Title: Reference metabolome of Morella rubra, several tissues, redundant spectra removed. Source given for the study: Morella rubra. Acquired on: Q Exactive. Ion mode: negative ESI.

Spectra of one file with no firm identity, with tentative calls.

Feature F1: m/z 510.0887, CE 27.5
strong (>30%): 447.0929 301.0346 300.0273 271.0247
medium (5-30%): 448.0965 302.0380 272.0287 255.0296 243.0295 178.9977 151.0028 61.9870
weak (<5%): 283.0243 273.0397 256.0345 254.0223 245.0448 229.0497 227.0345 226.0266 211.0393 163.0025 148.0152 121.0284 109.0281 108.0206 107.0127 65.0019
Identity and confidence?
Fragments: 301.0346 C15H9O7-, 243.0295 C13H7O5-. Tentative composition C21H20NO14-. Estimated probability 0.58.

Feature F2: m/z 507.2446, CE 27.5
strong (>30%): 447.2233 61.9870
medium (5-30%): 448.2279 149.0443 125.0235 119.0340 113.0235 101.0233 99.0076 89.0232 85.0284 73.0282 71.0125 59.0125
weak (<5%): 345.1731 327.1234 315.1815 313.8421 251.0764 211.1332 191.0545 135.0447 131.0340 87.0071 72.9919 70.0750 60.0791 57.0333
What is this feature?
Fragment formulas: 447.2233 C21H35O10-, 113.0235 C5H5O3-. Ion formula C23H39O12-; adduct and structure open.

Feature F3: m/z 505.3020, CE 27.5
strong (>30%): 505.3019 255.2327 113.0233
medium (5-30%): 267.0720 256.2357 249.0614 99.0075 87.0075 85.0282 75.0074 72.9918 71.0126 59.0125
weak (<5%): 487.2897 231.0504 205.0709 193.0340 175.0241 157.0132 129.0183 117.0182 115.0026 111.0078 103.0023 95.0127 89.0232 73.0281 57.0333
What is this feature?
Tentative composition C25H45O10-. This spectrum alone may not be enough to confirm it.
